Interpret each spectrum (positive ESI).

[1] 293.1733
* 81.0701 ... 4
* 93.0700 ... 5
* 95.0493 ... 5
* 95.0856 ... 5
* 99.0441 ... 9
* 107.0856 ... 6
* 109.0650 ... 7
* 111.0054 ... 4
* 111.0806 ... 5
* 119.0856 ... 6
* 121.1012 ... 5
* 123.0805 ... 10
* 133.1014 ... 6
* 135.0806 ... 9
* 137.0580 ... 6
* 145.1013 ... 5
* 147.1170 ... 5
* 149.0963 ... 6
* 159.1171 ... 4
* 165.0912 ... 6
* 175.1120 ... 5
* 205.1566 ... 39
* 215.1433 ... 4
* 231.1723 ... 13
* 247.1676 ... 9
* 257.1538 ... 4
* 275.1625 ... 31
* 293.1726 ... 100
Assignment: Tentative composition C15H26NaO4+. A better scan would help confirm this. Elutes at 7.8 min.
Annotated peaks: 293.1726 = C15H26NaO4+ precursor; 275.1625 = C15H24NaO3+ (H2O lost); 247.1676 = C14H24NaO2+ (CH2O2 lost); 231.1723 = C14H24NaO+ (CH2O3 lost); 215.1433 = C15H19O+ (H7NaO3 lost); 205.1566 = C12H22NaO+ (C3H4O3 lost); 175.1120 = C12H15O+; 165.0912 = C10H13O2+; 159.1171 = C12H15+; 147.1170 = C11H15+; 137.0580 = C6H10NaO2+; 119.0856 = C9H11+; 111.0806 = C7H11O+; 111.0054 = C3H4NaO3+; 109.0650 = C7H9O+; 107.0856 = C8H11+; 99.0441 = C5H7O2+; 95.0856 = C7H11+; 95.0493 = C6H7O+; 93.0700 = C7H9+; 81.0701 = C6H9+

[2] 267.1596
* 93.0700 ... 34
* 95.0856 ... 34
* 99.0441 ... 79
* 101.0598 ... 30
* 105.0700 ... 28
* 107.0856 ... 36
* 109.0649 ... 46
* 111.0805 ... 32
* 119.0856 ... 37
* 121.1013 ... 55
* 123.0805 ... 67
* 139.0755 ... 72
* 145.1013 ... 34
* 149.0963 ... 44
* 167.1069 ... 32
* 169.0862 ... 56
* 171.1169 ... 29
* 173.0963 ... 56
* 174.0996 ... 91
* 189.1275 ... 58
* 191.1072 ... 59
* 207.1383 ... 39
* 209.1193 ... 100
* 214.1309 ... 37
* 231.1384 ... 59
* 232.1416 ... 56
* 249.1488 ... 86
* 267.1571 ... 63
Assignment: Neutral losses: H2O to 249.1488, 2 H2O to 231.1384, C2H4O2 to 207.1383. Low-mass fragments fit 169.0862 C9H13O3+, 167.1069 C10H15O2+, 139.0755 C8H11O2+, 119.0856 C9H11+, 111.0805 C7H11O+, 109.0649 C7H9O+, 107.0856 C8H11+, 105.0700 C8H9+, 101.0598 C5H9O2+, 99.0441 C5H7O2+, 95.0856 C7H11+, 93.0700 C7H9+. Elutes at 7.9 min.

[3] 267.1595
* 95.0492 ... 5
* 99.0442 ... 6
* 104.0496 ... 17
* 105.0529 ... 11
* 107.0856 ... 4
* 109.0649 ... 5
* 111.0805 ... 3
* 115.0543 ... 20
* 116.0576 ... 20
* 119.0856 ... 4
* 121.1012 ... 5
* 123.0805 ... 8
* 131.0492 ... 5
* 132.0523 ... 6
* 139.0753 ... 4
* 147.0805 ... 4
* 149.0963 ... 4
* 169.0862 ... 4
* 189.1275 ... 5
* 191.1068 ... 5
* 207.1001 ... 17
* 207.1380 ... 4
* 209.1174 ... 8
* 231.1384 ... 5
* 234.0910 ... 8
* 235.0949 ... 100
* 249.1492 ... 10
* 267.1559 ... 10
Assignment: The ion is C15H23O4+. Much of the strong signal is not assigned to this ion. Elutes at 8.1 min.

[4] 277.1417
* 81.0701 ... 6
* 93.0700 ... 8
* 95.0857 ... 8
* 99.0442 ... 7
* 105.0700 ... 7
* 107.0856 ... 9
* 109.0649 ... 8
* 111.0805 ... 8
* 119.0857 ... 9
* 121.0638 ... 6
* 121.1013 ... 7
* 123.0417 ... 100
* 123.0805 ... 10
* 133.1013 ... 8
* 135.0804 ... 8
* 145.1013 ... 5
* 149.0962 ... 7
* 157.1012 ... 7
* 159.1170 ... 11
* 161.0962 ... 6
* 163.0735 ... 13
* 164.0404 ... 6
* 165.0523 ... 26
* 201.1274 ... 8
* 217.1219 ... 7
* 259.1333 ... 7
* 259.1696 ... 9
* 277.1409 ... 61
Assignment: C14H22NaO4+; most likely C14H22O4 as [M+Na]+. No structure assigned. Elutes at 8.2 min.
Annotated peaks: 277.1409 = C14H22NaO4+ precursor; 217.1219 = C14H17O2+ (H5NaO2 lost); 201.1274 = C14H17O+ (H5NaO3 lost); 165.0523 = C7H10NaO3+; 163.0735 = C8H12NaO2+; 161.0962 = C11H13O+; 159.1170 = C12H15+; 157.1012 = C12H13+; 123.0417 = C5H8NaO2+; 119.0857 = C9H11+; 111.0805 = C7H11O+; 109.0649 = C7H9O+; 107.0856 = C8H11+; 105.0700 = C8H9+; 99.0442 = C5H7O2+; 95.0857 = C7H11+; 93.0700 = C7H9+; 81.0701 = C6H9+

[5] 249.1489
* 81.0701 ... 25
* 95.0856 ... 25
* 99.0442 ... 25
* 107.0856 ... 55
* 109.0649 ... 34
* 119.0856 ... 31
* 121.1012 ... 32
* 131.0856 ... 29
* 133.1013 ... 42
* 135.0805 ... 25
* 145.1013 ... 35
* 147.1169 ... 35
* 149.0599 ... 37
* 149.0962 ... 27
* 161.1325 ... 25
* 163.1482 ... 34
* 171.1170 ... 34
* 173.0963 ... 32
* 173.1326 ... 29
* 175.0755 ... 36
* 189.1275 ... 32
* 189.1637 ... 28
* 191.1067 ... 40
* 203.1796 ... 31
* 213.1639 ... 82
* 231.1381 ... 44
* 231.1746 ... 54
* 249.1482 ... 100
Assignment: The ion is C15H21O3+. Elutes at 8.5 min.
Annotated peaks: 249.1482 = C15H21O3+ precursor; 231.1381 = C15H19O2+ (H2O lost); 191.1067 = C12H15O2+ (C3H6O lost); 189.1275 = C13H17O+ (C2H4O2 lost); 175.0755 = C11H11O2+ (C4H10O lost); 173.1326 = C13H17+ (C2H4O3 lost); 173.0963 = C12H13O+ (C3H8O2 lost); 171.1170 = C13H15+ (C2H6O3 lost); 163.1482 = C12H19+ (C3H2O3 lost); 161.1325 = C12H17+ (C3H4O3 lost); 149.0599 = C9H9O2+; 147.1169 = C11H15+; 131.0856 = C10H11+; 119.0856 = C9H11+; 109.0649 = C7H9O+; 107.0856 = C8H11+; 99.0442 = C5H7O2+; 95.0856 = C7H11+; 81.0701 = C6H9+

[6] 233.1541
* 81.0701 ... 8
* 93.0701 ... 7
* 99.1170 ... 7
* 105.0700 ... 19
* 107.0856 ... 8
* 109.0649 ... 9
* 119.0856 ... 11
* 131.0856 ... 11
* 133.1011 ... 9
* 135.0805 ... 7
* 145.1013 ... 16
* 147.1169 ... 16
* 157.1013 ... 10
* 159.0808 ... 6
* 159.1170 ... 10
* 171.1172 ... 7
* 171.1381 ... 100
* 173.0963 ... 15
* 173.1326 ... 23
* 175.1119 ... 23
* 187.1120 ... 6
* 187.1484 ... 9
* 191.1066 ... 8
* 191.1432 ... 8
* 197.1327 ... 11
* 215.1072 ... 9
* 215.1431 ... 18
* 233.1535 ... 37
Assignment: The ion is C15H21O2+. Elutes at 8.5 min.
Annotated peaks: 233.1535 = C15H21O2+ precursor; 215.1431 = C15H19O+ (H2O lost); 197.1327 = C15H17+ (2 H2O lost); 191.1432 = C13H19O+ (C2H2O lost); 191.1066 = C12H15O2+ (C3H6 lost); 187.1484 = C14H19+ (CH2O2 lost); 187.1120 = C13H15O+ (C2H6O lost); 175.1119 = C12H15O+ (C3H6O lost); 173.1326 = C13H17+ (C2H4O2 lost); 173.0963 = C12H13O+ (C3H8O lost); 171.1172 = C13H15+ (C2H6O2 lost); 159.1170 = C12H15+ (C3H6O2 lost); 159.0808 = C11H11O+ (C4H10O lost); 157.1013 = C12H13+ (C3H8O2 lost); 147.1169 = C11H15+ (C4H6O2 lost); 131.0856 = C10H11+; 119.0856 = C9H11+; 109.0649 = C7H9O+; 107.0856 = C8H11+; 105.0700 = C8H9+; 99.1170 = C7H15+; 93.0701 = C7H9+; 81.0701 = C6H9+

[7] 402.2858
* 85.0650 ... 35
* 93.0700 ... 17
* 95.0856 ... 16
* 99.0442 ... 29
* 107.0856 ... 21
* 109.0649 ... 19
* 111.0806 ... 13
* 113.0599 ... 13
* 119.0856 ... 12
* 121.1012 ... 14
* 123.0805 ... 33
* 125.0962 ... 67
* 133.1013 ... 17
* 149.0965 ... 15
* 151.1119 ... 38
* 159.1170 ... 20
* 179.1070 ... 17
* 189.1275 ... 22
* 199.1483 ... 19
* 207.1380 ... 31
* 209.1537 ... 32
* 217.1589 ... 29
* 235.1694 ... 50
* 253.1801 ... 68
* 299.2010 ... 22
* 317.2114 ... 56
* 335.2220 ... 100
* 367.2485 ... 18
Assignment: C21H40NO6+; most likely C21H36O6 as [M+NH4]+. No structure assigned. Elutes at 8.8 min.
Annotated peaks: 367.2485 = C21H35O5+ (H2O + NH3 lost); 335.2220 = C20H31O4+ (CH9NO2 lost); 317.2114 = C20H29O3+ (CH11NO3 lost); 299.2010 = C20H27O2+; 253.1801 = C15H25O3+; 217.1589 = C15H21O+; 209.1537 = C13H21O2+; 207.1380 = C13H19O2+; 199.1483 = C15H19+; 189.1275 = C13H17O+; 179.1070 = C11H15O2+; 159.1170 = C12H15+; 151.1119 = C10H15O+; 125.0962 = C8H13O+; 119.0856 = C9H11+; 113.0599 = C6H9O2+; 111.0806 = C7H11O+; 109.0649 = C7H9O+; 107.0856 = C8H11+; 99.0442 = C5H7O2+; 95.0856 = C7H11+; 93.0700 = C7H9+; 85.0650 = C5H9O+

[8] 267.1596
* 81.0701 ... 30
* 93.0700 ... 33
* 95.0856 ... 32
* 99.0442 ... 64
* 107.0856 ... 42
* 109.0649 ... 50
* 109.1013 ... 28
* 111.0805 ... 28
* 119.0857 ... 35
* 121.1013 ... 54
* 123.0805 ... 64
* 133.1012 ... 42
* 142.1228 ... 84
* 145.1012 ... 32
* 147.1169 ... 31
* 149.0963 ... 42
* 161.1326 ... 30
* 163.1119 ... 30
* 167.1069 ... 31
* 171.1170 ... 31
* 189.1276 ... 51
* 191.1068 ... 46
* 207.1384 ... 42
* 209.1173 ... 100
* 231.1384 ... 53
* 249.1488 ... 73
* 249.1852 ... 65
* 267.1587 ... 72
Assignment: Likely Dihydroartemisinin, CC1CCC2C(C)C(O)OC3OC4(C)CCC1C32OO4 (C15H24O5, [M+H-H2O]+). Elutes at 8.9 min.
Candidates, with the chance of each: Dihydroartemisinin, CC1CCC2C(C)C(O)OC3OC4(C)CCC1C32OO4 as [M+H-H2O]+, p=0.77; CC1=COC2OC3(C)CCC4C(C)CCC1C24OO3 as [M+H]+, p=0.08; CC1CCC2C(C)(O)COC3OC4(C)CCC1C32OO4 as [M+H-H2O]+, p=0.04; CC1C2CCCC3CCC4(C)OOC32C(O4)OC1(C)O as [M+H-H2O]+, p=0.03; something else, p=0.08
Annotated peaks: 267.1587 = C15H23O4+ precursor; 249.1488 = C15H21O3+ (H2O lost); 231.1384 = C15H19O2+ (2 H2O lost); 209.1173 = C12H17O3+ (C3H6O lost); 207.1384 = C13H19O2+ (C2H4O2 lost); 191.1068 = C12H15O2+ (C3H8O2 lost); 189.1276 = C13H17O+ (C2H6O3 lost); 171.1170 = C13H15+ (C2H8O4 lost); 167.1069 = C10H15O2+; 163.1119 = C11H15O+; 161.1326 = C12H17+; 147.1169 = C11H15+; 119.0857 = C9H11+; 111.0805 = C7H11O+; 109.1013 = C8H13+; 109.0649 = C7H9O+; 107.0856 = C8H11+; 99.0442 = C5H7O2+; 95.0856 = C7H11+; 93.0700 = C7H9+; 81.0701 = C6H9+

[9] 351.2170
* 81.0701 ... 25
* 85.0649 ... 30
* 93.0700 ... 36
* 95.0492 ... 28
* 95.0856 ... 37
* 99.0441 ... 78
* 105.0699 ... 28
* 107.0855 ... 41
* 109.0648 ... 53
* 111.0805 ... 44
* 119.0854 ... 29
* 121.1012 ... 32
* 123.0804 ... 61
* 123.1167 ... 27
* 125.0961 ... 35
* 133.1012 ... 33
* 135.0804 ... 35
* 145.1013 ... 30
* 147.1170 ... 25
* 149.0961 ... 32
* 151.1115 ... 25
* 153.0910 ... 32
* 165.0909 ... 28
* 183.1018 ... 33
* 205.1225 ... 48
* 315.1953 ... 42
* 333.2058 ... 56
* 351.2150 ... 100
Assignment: The ion is C20H31O5+. A better scan would help confirm this. Elutes at 9.3 min.
Annotated peaks: 351.2150 = C20H31O5+ precursor; 333.2058 = C20H29O4+ (H2O lost); 315.1953 = C20H27O3+ (2 H2O lost); 205.1225 = C13H17O2+; 183.1018 = C10H15O3+; 165.0909 = C10H13O2+; 153.0910 = C9H13O2+; 151.1115 = C10H15O+; 147.1170 = C11H15+; 125.0961 = C8H13O+; 123.1167 = C9H15+; 119.0854 = C9H11+; 111.0805 = C7H11O+; 109.0648 = C7H9O+; 107.0855 = C8H11+; 105.0699 = C8H9+; 99.0441 = C5H7O2+; 95.0856 = C7H11+; 95.0492 = C6H7O+; 93.0700 = C7H9+; 85.0649 = C5H9O+; 81.0701 = C6H9+

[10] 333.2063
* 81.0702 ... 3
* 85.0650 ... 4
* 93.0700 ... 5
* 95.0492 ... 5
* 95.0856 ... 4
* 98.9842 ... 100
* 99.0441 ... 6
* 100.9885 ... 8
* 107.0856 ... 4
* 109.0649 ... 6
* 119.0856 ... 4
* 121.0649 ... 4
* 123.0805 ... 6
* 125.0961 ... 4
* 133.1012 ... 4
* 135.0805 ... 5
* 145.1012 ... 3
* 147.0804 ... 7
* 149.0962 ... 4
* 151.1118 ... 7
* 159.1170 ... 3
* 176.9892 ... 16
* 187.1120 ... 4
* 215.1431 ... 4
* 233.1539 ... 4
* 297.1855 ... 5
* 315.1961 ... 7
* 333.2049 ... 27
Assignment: The ion is C20H29O4+. Much of the strong signal is not assigned to this ion. Elutes at 9.3 min.

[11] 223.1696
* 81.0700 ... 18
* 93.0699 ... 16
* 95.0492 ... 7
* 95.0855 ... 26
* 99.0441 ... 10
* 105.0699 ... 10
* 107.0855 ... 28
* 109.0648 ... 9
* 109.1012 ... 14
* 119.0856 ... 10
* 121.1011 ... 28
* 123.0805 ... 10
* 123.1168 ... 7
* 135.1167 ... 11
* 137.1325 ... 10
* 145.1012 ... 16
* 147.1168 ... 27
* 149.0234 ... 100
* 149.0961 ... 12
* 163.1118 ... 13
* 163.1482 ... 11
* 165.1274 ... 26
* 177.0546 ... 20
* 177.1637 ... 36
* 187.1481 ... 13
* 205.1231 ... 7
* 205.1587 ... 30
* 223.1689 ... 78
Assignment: The ion is C14H23O2+. Elutes at 9.4 min.
Annotated peaks: 223.1689 = C14H23O2+ precursor; 205.1587 = C14H21O+ (H2O lost); 187.1481 = C14H19+ (2 H2O lost); 177.1637 = C13H21+ (CH2O2 lost); 165.1274 = C11H17O+ (C3H6O lost); 163.1482 = C12H19+ (C2H4O2 lost); 163.1118 = C11H15O+ (C3H8O lost); 147.1168 = C11H15+ (C3H8O2 lost); 137.1325 = C10H17+ (C4H6O2 lost); 135.1167 = C10H15+ (C4H8O2 lost); 123.1168 = C9H15+; 119.0856 = C9H11+; 109.1012 = C8H13+; 109.0648 = C7H9O+; 107.0855 = C8H11+; 105.0699 = C8H9+; 99.0441 = C5H7O2+; 95.0855 = C7H11+; 95.0492 = C6H7O+; 93.0699 = C7H9+; 81.0700 = C6H9+

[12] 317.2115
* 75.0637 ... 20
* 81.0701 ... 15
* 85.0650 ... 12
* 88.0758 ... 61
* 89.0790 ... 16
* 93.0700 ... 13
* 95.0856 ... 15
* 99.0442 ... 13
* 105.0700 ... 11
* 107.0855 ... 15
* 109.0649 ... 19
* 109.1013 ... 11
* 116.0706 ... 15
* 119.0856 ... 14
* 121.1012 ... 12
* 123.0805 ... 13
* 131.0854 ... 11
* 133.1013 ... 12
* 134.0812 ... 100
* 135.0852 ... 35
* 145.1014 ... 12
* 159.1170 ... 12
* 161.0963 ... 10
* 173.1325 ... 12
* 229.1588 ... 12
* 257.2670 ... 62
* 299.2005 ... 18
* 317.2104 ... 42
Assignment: C20H29O3+; most likely C20H28O3 as [M+H]+. No structure assigned. Elutes at 9.8 min.

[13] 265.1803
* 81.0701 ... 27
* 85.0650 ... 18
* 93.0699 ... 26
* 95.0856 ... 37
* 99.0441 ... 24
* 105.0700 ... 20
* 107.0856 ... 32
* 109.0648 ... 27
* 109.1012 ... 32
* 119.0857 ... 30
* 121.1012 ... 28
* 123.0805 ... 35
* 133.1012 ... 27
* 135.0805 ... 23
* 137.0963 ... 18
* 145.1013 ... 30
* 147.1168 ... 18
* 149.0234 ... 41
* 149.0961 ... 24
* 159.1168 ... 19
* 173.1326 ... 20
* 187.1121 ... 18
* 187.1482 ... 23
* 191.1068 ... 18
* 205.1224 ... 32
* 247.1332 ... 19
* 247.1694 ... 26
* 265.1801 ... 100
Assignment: The ion is C16H25O3+. Elutes at 9.8 min.
Annotated peaks: 265.1801 = C16H25O3+ precursor; 247.1694 = C16H23O2+ (H2O lost); 205.1224 = C13H17O2+ (C3H8O lost); 191.1068 = C12H15O2+ (C4H10O lost); 187.1482 = C14H19+ (C2H6O3 lost); 187.1121 = C13H15O+ (C3H10O2 lost); 173.1326 = C13H17+ (C3H8O3 lost); 159.1168 = C12H15+; 147.1168 = C11H15+; 137.0963 = C9H13O+; 119.0857 = C9H11+; 109.1012 = C8H13+; 109.0648 = C7H9O+; 107.0856 = C8H11+; 105.0700 = C8H9+; 99.0441 = C5H7O2+; 95.0856 = C7H11+; 93.0699 = C7H9+; 85.0650 = C5H9O+; 81.0701 = C6H9+

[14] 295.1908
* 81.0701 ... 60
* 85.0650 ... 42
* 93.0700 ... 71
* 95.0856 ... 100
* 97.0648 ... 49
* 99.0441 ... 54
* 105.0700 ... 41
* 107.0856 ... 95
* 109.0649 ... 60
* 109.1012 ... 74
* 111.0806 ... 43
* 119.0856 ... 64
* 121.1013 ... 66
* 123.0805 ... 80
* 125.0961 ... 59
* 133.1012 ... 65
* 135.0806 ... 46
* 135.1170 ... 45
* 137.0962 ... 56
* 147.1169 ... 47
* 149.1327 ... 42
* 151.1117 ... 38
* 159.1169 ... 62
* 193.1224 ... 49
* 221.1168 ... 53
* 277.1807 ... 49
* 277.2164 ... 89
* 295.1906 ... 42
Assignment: C17H27O4+; most likely C17H26O4 as [M+H]+. No structure assigned. Elutes at 10.0 min.
Annotated peaks: 295.1906 = C17H27O4+ precursor; 277.1807 = C17H25O3+ (H2O lost); 221.1168 = C13H17O3+ (C4H10O lost); 193.1224 = C12H17O2+; 159.1169 = C12H15+; 151.1117 = C10H15O+; 149.1327 = C11H17+; 147.1169 = C11H15+; 137.0962 = C9H13O+; 135.1170 = C10H15+; 125.0961 = C8H13O+; 119.0856 = C9H11+; 111.0806 = C7H11O+; 109.1012 = C8H13+; 109.0649 = C7H9O+; 107.0856 = C8H11+; 105.0700 = C8H9+; 99.0441 = C5H7O2+; 97.0648 = C6H9O+; 95.0856 = C7H11+; 93.0700 = C7H9+; 85.0650 = C5H9O+; 81.0701 = C6H9+

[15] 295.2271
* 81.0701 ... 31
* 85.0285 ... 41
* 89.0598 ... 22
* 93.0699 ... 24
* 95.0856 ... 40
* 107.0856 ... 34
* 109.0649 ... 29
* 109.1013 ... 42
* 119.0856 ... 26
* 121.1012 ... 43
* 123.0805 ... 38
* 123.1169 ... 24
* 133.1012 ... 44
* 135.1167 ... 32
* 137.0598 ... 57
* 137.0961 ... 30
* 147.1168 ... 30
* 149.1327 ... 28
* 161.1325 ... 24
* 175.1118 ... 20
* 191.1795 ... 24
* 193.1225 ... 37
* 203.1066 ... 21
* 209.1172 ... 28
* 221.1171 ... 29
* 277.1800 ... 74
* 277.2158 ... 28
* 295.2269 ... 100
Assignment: C18H31O3+; most likely C18H30O3 as [M+H]+. No structure assigned. Elutes at 10.0 min.
Annotated peaks: 295.2269 = C18H31O3+ precursor; 277.2158 = C18H29O2+ (H2O lost); 209.1172 = C12H17O3+ (C6H14 lost); 193.1225 = C12H17O2+; 191.1795 = C14H23+; 161.1325 = C12H17+; 149.1327 = C11H17+; 147.1168 = C11H15+; 137.0961 = C9H13O+; 137.0598 = C8H9O2+; 135.1167 = C10H15+; 123.1169 = C9H15+; 119.0856 = C9H11+; 109.1013 = C8H13+; 109.0649 = C7H9O+; 107.0856 = C8H11+; 95.0856 = C7H11+; 93.0699 = C7H9+; 85.0285 = C4H5O2+; 81.0701 = C6H9+

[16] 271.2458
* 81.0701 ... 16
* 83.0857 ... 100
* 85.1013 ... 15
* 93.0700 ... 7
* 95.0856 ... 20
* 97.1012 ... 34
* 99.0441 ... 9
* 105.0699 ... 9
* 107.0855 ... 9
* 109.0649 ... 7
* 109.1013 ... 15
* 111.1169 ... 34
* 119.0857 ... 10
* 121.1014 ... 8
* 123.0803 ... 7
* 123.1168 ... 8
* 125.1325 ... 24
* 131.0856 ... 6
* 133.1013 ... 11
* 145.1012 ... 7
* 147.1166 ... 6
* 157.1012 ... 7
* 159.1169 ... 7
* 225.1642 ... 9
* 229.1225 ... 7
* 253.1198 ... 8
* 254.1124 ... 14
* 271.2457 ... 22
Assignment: Tentative composition C17H35S+. Elutes at 10.0 min.
Annotated peaks: 271.2457 = C17H35S+ precursor; 125.1325 = C9H17+; 123.1168 = C9H15+; 111.1169 = C8H15+; 109.1013 = C8H13+; 97.1012 = C7H13+; 95.0856 = C7H11+; 85.1013 = C6H13+; 83.0857 = C6H11+; 81.0701 = C6H9+

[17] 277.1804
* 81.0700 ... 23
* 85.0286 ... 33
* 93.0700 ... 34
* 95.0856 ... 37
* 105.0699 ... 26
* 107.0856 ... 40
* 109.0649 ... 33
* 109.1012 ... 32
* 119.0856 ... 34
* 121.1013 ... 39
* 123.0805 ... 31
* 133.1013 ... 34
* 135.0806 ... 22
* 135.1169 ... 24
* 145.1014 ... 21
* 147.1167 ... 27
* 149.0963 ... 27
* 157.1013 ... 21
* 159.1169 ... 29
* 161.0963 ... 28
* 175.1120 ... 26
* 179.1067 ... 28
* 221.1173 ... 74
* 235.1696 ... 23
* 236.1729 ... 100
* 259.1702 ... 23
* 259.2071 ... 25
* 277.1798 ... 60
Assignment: The ion is C17H25O3+. Elutes at 10.3 min.
Annotated peaks: 277.1798 = C17H25O3+ precursor; 259.1702 = C17H23O2+ (H2O lost); 235.1696 = C15H23O2+ (C2H2O lost); 221.1173 = C13H17O3+ (C4H8 lost); 179.1067 = C11H15O2+ (C6H10O lost); 175.1120 = C12H15O+; 161.0963 = C11H13O+; 159.1169 = C12H15+; 157.1013 = C12H13+; 147.1167 = C11H15+; 135.1169 = C10H15+; 119.0856 = C9H11+; 109.1012 = C8H13+; 109.0649 = C7H9O+; 107.0856 = C8H11+; 105.0699 = C8H9+; 95.0856 = C7H11+; 93.0700 = C7H9+; 85.0286 = C4H5O2+; 81.0700 = C6H9+

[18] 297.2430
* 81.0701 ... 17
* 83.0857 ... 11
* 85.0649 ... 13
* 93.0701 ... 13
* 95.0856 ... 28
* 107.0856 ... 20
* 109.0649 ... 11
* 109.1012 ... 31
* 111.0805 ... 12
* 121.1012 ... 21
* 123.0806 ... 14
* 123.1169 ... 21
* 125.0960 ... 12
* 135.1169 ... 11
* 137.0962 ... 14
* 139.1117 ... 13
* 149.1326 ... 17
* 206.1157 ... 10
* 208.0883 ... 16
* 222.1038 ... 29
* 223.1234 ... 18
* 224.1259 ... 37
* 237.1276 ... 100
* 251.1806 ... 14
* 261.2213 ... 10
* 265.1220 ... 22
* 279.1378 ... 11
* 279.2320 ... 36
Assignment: C18H33O3+; most likely C18H32O3 as [M+H]+. No structure assigned. Elutes at 10.4 min.
Annotated peaks: 279.2320 = C18H31O2+ (H2O lost); 261.2213 = C18H29O+ (2 H2O lost); 149.1326 = C11H17+; 139.1117 = C9H15O+; 137.0962 = C9H13O+; 135.1169 = C10H15+; 125.0960 = C8H13O+; 123.1169 = C9H15+; 111.0805 = C7H11O+; 109.1012 = C8H13+; 109.0649 = C7H9O+; 107.0856 = C8H11+; 95.0856 = C7H11+; 93.0701 = C7H9+; 85.0649 = C5H9O+; 83.0857 = C6H11+; 81.0701 = C6H9+

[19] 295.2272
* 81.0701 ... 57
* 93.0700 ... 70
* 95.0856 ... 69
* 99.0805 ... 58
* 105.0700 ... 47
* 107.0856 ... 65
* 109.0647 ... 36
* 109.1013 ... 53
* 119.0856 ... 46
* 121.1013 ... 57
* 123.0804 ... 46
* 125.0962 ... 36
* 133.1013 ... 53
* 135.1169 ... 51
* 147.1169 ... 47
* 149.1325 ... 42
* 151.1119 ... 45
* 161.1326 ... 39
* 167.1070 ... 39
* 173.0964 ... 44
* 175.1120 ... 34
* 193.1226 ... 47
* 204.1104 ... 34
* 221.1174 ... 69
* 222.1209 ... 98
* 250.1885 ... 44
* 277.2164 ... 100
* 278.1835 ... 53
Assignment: C18H31O3+; most likely C18H30O3 as [M+H]+. No structure assigned. Elutes at 10.4 min.
Annotated peaks: 277.2164 = C18H29O2+ (H2O lost); 193.1226 = C12H17O2+; 167.1070 = C10H15O2+; 161.1326 = C12H17+; 151.1119 = C10H15O+; 149.1325 = C11H17+; 147.1169 = C11H15+; 135.1169 = C10H15+; 125.0962 = C8H13O+; 119.0856 = C9H11+; 109.1013 = C8H13+; 109.0647 = C7H9O+; 107.0856 = C8H11+; 105.0700 = C8H9+; 99.0805 = C6H11O+; 95.0856 = C7H11+; 93.0700 = C7H9+; 81.0701 = C6H9+

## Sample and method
Source given for the study: environmental samples
MS platform: Q Exactive
Preparation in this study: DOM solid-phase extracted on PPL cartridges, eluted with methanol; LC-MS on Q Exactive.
Sample: setting: water depth 12 m; extract: PPL solid-phase extraction, methanol; material: seawater dissolved organic matter (PPL extract)
Study: DOM - Patagonia Fjord
